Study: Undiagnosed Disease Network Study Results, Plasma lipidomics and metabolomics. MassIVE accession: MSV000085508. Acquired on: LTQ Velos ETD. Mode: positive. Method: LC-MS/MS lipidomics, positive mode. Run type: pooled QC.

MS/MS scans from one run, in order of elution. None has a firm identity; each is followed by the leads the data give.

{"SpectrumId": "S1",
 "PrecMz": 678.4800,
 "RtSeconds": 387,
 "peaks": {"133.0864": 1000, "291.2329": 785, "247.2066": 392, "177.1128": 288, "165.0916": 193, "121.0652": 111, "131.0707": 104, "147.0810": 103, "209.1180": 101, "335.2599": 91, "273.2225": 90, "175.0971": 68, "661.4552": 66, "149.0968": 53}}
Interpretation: Tentatively CCCCCCCCCc1ccc(OCCOCCOCCOCCOCCOCCOCCOCCOCCOCCO)cc1 or a related isomer (C35H64O11, [M+NH4]+). Class: Phenol ethers.
Assigned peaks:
- 121.0652 = C8H9O+
- 131.0707 = C6H11O3+
- 133.0864 = C6H13O3+
- 147.0810 = C10H11O+
- 149.0968 = C10H13O+
- 165.0916 = C10H13O2+
- 175.0971 = C8H15O4+
- 177.1128 = C8H17O4+
- 209.1180 = C12H17O3+
- 247.2066 = C17H27O+
- 273.2225 = C19H29O+
- 291.2329 = C19H31O2+
- 335.2599 = C21H35O3+
- 661.4552 = C35H65O11+ loss of NH3
Chance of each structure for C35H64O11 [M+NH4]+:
- CCCCCCCCCc1ccc(OCCOCCOCCOCCOCCOCCOCCOCCOCCOCCO)cc1 34%
- CC(C)CC(C)CC(C)c1ccc(OCCOCCOCCOCCOCCOCCOCCOCCOCCOCCO)cc1 6%
- CCC(C)CCC(CC)c1ccc(OCCOCCOCCOCCOCCOCCOCCOCCOCCOCCO)cc1 6%
- CCCCCCC(C)(C)c1ccc(OCCOCCOCCOCCOCCOCCOCCOCCOCCOCCO)cc1 4%
- CC(C)CCCCCCc1ccc(OCCOCCOCCOCCOCCOCCOCCOCCOCCOCCO)cc1 3%
- other 47%

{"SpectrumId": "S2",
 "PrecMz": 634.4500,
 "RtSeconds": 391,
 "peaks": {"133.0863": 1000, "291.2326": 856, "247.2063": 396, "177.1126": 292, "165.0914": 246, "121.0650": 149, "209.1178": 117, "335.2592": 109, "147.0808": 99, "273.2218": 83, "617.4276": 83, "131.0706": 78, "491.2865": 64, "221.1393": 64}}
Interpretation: [M+NH4]+ of C33H60O10; best candidate, uncertain: Nonoxynol-9, CCCCCCCCCc1ccc(OCCOCCOCCOCCOCCOCCOCCOCCOCCO)cc1.
Assigned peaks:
- 121.0650 = C8H9O+
- 131.0706 = C6H11O3+
- 133.0863 = C6H13O3+
- 147.0808 = C10H11O+
- 165.0914 = C10H13O2+
- 177.1126 = C8H17O4+
- 209.1178 = C12H17O3+
- 221.1393 = C10H21O5+
- 247.2063 = C17H27O+
- 273.2218 = C19H29O+
- 291.2326 = C19H31O2+
- 335.2592 = C21H35O3+
- 491.2865 = C24H43O10+
- 617.4276 = C33H61O10+ loss of NH3
Chance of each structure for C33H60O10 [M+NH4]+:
- Nonoxynol-9, CCCCCCCCCc1ccc(OCCOCCOCCOCCOCCOCCOCCOCCOCCO)cc1 52%
- CCC(C)CCC(CC)c1ccc(OCCOCCOCCOCCOCCOCCOCCOCCOCCO)cc1 7%
- CCC(C)CC(C)(CC)c1ccc(OCCOCCOCCOCCOCCOCCOCCOCCOCCO)cc1 6%
- CCCCCCC(C)(C)c1ccc(OCCOCCOCCOCCOCCOCCOCCOCCOCCO)cc1 5%
- other 30%

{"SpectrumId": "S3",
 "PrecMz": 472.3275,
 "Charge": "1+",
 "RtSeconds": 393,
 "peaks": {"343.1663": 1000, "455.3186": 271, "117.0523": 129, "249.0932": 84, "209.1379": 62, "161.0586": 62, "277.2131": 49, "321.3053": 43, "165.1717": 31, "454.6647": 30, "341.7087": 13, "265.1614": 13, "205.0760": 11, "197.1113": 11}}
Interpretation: Ion formula C25H46NO7+; adduct and structure open. A better scan would help confirm this. Some main peaks are unassigned, so the spectrum may be mixed.

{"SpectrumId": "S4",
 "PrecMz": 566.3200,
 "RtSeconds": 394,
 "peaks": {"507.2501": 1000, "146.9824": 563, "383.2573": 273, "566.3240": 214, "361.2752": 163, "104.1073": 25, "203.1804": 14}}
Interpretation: Probably LPC 20:4, C28H50NO7P, as [M+Na]+.
Assigned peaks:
- 146.9824 = C2H5NaO4P+
- 361.2752 = C23H37O3+
- 507.2501 = C25H41NaO7P+ loss of C3H9N
- 566.3240 = precursor

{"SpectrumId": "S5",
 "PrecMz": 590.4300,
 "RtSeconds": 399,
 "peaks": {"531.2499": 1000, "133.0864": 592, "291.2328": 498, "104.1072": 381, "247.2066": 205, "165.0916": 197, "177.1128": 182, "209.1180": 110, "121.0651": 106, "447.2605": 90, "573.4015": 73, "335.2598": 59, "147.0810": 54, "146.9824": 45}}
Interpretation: Ion formula C31H60NO9+; adduct and structure open. Class: Phenol ethers.
Assigned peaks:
- 121.0651 = C8H9O+
- 147.0810 = C10H11O+
- 165.0916 = C10H13O2+
- 209.1180 = C12H17O3+
- 247.2066 = C17H27O+
- 291.2328 = C19H31O2+
- 447.2605 = C22H39O9+
- 573.4015 = C31H57O9+ loss of NH3

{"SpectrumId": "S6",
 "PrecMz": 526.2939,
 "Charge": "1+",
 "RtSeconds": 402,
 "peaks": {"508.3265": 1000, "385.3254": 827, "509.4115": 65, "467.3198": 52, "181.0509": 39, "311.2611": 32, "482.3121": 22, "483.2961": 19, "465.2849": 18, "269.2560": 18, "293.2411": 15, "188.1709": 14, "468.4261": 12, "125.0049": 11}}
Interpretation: Ion formula probably C30H36N7O2+. A better scan would help confirm this. Some main peaks are unassigned, so the spectrum may be mixed.

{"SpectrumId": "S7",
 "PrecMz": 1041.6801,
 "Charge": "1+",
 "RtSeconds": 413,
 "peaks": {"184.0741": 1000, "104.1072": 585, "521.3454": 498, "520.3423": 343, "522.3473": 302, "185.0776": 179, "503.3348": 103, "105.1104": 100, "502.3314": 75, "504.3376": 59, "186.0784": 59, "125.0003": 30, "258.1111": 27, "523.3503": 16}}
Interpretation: Ion formula probably C52H101N2O14P2+. What was isolated is the M+2 isotope of that ion.

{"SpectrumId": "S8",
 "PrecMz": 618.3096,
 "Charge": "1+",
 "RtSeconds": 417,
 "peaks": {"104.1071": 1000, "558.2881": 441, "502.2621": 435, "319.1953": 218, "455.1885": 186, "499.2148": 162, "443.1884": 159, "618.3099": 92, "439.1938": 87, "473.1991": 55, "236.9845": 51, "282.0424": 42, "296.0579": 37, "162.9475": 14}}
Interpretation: Mass differences fit C2H4O2 to 558.2881. Low-mass fragments fit 104.1071 C5H14NO+. Often a marker: 104.1071 (choline); isomers are possible.

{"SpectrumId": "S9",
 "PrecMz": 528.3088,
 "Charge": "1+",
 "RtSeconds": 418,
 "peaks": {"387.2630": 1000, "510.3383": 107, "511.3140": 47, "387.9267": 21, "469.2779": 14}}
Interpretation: Ion formula probably C30H38N7O2+. A better scan would help confirm this.
Assigned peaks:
- 387.2630 = C21H33N5O2+•

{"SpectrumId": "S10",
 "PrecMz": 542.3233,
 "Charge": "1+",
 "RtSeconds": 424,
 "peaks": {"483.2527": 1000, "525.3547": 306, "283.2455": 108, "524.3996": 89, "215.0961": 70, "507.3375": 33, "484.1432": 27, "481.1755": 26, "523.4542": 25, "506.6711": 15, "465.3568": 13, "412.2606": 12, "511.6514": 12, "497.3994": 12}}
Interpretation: Ion formula C26H50NNaO7P+; adduct and structure open. A better scan would help confirm this.

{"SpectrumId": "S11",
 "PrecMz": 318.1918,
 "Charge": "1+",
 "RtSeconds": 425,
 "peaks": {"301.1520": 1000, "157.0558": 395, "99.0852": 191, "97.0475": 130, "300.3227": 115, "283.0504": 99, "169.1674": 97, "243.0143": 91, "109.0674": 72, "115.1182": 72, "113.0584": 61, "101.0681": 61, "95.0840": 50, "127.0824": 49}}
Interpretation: Ion formula C15H28NO6+; adduct and structure open. A better scan would help confirm this.

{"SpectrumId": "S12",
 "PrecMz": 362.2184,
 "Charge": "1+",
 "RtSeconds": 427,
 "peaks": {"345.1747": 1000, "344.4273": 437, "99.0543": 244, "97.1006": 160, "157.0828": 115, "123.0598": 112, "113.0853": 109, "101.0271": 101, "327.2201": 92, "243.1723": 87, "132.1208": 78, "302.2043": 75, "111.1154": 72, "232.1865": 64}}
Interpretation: Ion formula probably C17H32NO7+. A better scan would help confirm this. Some main peaks are unassigned, so the spectrum may be mixed.

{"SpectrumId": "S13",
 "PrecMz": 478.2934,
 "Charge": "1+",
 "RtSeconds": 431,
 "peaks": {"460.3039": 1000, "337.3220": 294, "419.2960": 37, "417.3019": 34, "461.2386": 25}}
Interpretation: Ion formula C23H45NO7P+; adduct and structure open. A better scan would help confirm this. Some main peaks are unassigned, so the spectrum may be mixed.

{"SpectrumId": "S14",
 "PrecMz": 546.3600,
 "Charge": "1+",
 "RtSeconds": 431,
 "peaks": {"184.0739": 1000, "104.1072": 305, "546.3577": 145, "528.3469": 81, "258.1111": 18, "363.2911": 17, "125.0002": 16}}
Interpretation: Probably LPC 20:3, C28H52NO7P, as [M+H]+.
Assigned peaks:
- 104.1072 = C5H14NO+
- 184.0739 = C5H15NO4P+
- 528.3469 = C28H51NO6P+ loss of H2O
- 546.3577 = precursor

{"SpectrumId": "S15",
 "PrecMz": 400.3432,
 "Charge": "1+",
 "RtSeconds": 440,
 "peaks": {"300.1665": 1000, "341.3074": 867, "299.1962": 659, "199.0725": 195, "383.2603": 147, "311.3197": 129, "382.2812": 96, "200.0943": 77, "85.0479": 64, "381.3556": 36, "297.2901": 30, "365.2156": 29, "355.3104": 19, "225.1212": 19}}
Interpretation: Ion formula C23H46NO4+; adduct and structure open.

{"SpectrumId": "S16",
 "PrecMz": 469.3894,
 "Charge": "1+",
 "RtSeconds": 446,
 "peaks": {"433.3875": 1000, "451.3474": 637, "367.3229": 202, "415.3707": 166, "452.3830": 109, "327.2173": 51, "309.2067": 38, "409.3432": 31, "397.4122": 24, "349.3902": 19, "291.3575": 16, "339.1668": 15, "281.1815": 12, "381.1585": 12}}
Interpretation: Ion formula probably C28H53O5+. A better scan would help confirm this.

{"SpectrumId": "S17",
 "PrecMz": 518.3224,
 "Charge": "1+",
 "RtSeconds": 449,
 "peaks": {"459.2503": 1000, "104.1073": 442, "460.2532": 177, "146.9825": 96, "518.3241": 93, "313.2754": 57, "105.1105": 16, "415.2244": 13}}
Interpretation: Probably LPC 16:0, C24H50NO7P, as [M+Na]+.
Assigned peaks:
- 104.1073 = C5H14NO+
- 146.9825 = C2H5NaO4P+
- 313.2754 = C19H37O3+
- 459.2503 = C21H41NaO7P+ loss of C3H9N
- 518.3241 = precursor

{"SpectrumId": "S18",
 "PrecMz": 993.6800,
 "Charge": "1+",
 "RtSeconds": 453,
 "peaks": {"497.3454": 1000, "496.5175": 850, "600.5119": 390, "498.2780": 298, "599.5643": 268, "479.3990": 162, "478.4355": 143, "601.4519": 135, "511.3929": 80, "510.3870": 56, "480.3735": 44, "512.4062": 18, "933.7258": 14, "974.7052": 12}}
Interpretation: Ion formula C48H101N2O14P2+; adduct and structure open. What was isolated is the M+2 isotope of that ion.

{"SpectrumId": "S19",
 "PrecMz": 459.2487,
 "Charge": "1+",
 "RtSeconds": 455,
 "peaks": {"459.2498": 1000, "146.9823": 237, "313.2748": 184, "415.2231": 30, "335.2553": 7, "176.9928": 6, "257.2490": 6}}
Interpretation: Tentatively C=COP(=O)(O)OCC(O)COC(=O)CCCCCCCCCCCCCCC or a related isomer (C21H41O7P, [M+Na]+). Class: Glycerophospholipids.
Assigned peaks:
- 146.9823 = C2H5NaO4P+
- 313.2748 = C19H37O3+
- 415.2231 = C19H37NaO6P+ loss of C2H4O
- 459.2498 = precursor
Chance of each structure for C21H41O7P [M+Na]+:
- C=COP(=O)(O)OCC(O)COC(=O)CCCCCCCCCCCCCCC 25%
- CCCCCCCCCCCCCCCC(=O)OCC(O)COP1(=O)OCCO1 (in silico) 10%
- other 65%

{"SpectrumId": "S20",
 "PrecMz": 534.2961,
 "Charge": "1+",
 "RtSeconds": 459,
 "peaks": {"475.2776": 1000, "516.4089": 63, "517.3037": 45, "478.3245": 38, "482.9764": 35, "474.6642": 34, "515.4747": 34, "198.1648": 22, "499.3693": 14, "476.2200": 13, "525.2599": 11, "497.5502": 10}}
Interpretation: Ion formula C24H50KNO7P+; adduct and structure open. A better scan would help confirm this. Some main peaks are unassigned, so the spectrum may be mixed.

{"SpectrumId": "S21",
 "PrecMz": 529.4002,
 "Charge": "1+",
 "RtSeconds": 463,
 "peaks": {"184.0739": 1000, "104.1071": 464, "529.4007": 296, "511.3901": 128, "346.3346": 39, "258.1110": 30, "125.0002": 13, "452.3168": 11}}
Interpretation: Mass differences fit H2O to 511.3901. Low-mass fragments fit 104.1071 C5H14NO+. Often a marker: 104.1071 (choline); isomers are possible. Tentative formulas, best first: C25H58N2O7P+, score 0.21.

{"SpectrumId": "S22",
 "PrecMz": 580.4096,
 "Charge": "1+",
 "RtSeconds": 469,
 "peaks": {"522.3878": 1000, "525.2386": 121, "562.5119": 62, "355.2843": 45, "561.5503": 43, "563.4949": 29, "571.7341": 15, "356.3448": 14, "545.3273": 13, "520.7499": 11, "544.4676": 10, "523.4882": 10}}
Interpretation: Ion formula probably C28H59N3O7P+. A better scan would help confirm this.

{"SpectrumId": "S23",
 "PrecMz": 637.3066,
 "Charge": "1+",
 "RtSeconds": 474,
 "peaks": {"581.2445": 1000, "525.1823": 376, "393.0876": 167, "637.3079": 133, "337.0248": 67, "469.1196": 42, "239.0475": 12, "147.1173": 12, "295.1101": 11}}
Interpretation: Ion formula probably C33H51O8P2+. This ion alone may not settle the call.
Assigned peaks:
- 337.0248 = C11H15O8P2+
- 393.0876 = C15H23O8P2+
- 469.1196 = C21H27O8P2+
- 525.1823 = C25H35O8P2+
- 581.2445 = C29H43O8P2+ loss of C4H8
- 637.3079 = precursor

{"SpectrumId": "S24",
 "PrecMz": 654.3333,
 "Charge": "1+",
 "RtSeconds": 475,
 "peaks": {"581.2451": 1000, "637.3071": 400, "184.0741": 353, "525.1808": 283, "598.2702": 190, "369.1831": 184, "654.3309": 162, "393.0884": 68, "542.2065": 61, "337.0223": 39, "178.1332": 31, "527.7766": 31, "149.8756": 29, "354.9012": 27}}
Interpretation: Ion formula probably C33H54NO8P2+.
Assigned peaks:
- 184.0741 = C5H15NO4P+
- 369.1831 = C19H30O5P+
- 393.0884 = C15H23O8P2+
- 525.1808 = C25H35O8P2+
- 542.2065 = C25H38NO8P2+
- 581.2451 = C29H43O8P2+ loss of C4H11N
- 598.2702 = C29H46NO8P2+ loss of C4H8
- 637.3071 = C33H51O8P2+ loss of NH3
- 654.3309 = precursor

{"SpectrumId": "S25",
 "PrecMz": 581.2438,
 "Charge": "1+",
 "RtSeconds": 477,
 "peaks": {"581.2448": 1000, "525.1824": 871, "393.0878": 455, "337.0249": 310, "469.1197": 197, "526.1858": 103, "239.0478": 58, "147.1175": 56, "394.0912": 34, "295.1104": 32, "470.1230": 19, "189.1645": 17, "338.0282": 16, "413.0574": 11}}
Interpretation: Mass differences fit C4H8 to 525.1824. Low-mass fragments fit 147.1175 C11H15+.

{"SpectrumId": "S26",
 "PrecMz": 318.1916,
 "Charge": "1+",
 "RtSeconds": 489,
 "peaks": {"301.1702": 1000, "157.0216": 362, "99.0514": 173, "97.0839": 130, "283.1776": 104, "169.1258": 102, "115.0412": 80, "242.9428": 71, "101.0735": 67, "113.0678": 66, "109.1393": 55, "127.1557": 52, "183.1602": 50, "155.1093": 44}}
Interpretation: Ion formula C15H28NO6+; adduct and structure open. A better scan would help confirm this. Some main peaks are unassigned, so the spectrum may be mixed.

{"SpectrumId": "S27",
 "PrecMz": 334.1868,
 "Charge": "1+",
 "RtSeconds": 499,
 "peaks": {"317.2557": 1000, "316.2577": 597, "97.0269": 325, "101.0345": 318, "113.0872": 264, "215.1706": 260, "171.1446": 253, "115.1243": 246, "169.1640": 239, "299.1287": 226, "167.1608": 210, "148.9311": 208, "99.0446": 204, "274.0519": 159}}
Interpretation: Low-mass fragments fit 101.0345 C3H5N2O2+, 99.0446 C5H7O2+.

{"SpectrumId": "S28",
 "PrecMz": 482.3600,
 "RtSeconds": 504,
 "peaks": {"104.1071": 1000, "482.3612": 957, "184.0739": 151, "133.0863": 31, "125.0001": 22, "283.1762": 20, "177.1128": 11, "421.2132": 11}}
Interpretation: Tentatively the lipid LPC O-16:0 (C24H52NO6P, [M+H]+).
Assigned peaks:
- 104.1071 = C5H14NO+
- 184.0739 = C5H15NO4P+
- 482.3612 = precursor

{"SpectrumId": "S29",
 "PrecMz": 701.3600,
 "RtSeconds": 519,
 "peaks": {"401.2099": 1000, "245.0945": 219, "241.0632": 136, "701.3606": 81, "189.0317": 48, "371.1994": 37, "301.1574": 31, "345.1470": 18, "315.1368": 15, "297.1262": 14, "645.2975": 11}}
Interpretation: Ion formula probably C35H59O10P2+.
Assigned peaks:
- 189.0317 = C7H10O4P+
- 241.0632 = C11H14O4P+
- 245.0945 = C11H18O4P+
- 401.2099 = C20H34O6P+
- 701.3606 = precursor
